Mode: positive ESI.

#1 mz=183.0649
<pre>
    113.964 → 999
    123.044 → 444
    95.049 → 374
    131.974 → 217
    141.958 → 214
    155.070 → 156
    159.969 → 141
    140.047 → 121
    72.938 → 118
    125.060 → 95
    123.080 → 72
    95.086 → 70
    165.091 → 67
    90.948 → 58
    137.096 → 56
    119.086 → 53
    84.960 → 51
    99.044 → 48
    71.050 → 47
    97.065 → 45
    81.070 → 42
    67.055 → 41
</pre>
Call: C9H11O4+; most likely C9H10O4 as [M+H]+. No structure assigned. Much of the strong signal is not assigned to this ion. Retention time: 159 s.

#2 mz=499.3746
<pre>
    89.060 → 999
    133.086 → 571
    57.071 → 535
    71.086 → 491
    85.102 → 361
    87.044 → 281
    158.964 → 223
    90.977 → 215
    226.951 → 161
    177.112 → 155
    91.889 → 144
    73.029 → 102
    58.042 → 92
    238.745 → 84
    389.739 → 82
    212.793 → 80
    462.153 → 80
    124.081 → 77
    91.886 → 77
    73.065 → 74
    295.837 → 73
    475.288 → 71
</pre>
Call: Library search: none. No formula scored well. Fragments with one fitting formula: 133.086 C6H13O3+, 89.060 C4H9O2+, 87.044 C4H7O2+, 85.102 C6H13+, 73.029 C3H5O2+. Commonly read as 133.086 (polyethylene glycol unit), 89.060 (polyethylene glycol unit), though other structures fit. Retention time: 356 s.

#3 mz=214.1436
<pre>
    141.054 → 999 "C7H9O3+ (C4H11N lost)"
    95.049 → 381 "C6H7O+"
    181.086 → 262
    99.044 → 254 "C5H7O2+"
    93.070 → 172 "C7H9+"
    179.106 → 164 "C11H15O2+ (H2O + NH3 lost)"
    88.076 → 138
    137.059 → 125 "C8H9O2+ (C3H11NO lost)"
    109.065 → 117 "C7H9O+"
    113.060 → 115 "C6H9O2+"
    155.070 → 114 "C8H11O3+ (C3H9N lost)"
    139.075 → 110 "C8H11O2+ (C3H9NO lost)"
    86.060 → 109
    135.080 → 105 "C9H11O+ (C2H9NO2 lost)"
    153.091 → 96 "C9H13O2+ (C2H7NO lost)"
    197.117 → 86 "C11H17O3+ (NH3 lost)"
    133.101 → 79 "C10H13+ (CH7NO3 lost)"
    111.081 → 77 "C7H11O+"
    172.977 → 76
    107.049 → 75 "C7H7O+"
    196.098 → 70
    185.097 → 67
</pre>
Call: C11H20NO3+; most likely C11H16O3 as [M+NH4]+. No structure assigned. Estimated probability 0.89. Retention time: 111 s.

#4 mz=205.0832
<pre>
    147.041 → 999 "C7H8NaO2+ (C3H6O lost)"
    205.083 → 832 "C10H14NaO3+ precursor"
    93.070 → 230 "C7H9+"
    128.951 → 192
    163.940 → 182
    123.080 → 168 "C8H11O+ (C2H3NaO2 lost)"
    72.081 → 125
    148.045 → 110
    169.086 → 109 "C9H13O3+ (CHNa lost)"
    116.053 → 88
    153.091 → 81 "C9H13O2+ (CHNaO lost)"
    86.097 → 69
    181.951 → 68
    111.081 → 62 "C7H11O+ (C3H3NaO2 lost)"
    135.081 → 58 "C9H11O+ (CH3NaO2 lost)"
    149.096 → 54
    84.929 → 52
    161.095 → 51
    135.945 → 49
    60.045 → 48
    55.055 → 48 "C4H7+"
    171.101 → 47
</pre>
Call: C10H14NaO3+; most likely C10H14O3 as [M+Na]+. No structure assigned. Another ion of the same compound would help confirm this. Estimated probability 0.76. Retention time: 82 s.

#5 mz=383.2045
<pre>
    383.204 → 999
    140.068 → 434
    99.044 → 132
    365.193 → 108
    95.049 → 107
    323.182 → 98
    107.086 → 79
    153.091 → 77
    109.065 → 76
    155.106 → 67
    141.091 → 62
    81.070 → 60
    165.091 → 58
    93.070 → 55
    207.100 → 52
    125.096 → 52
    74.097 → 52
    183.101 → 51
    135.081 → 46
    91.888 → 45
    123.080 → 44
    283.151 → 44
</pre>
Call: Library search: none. Formula candidates: C19H28N4NaO3+ 0.11. Fragments with one fitting formula: 155.106 C9H15O2+, 141.091 C8H13O2+, 135.081 C9H11O+, 125.096 C8H13O+, 123.080 C8H11O+, 109.065 C7H9O+, 107.086 C8H11+, 99.044 C5H7O2+, 95.049 C6H7O+, 93.070 C7H9+, 81.070 C6H9+. Retention time: 171 s.

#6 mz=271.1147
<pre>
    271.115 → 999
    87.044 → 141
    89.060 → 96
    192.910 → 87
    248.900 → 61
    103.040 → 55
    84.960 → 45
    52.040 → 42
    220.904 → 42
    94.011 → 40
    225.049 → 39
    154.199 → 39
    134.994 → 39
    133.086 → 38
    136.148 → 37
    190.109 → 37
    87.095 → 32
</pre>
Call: Tentative composition C11H20NaO6+. Another ion of the same compound would help confirm this. Retention time: 62 s.

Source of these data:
Organism: Homo sapiens
Instrument: Q Exactive
Study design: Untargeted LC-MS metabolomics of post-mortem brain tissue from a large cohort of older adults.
This injection: material: brain tissue
Dataset: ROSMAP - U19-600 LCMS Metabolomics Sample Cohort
Keywords: brain
MassIVE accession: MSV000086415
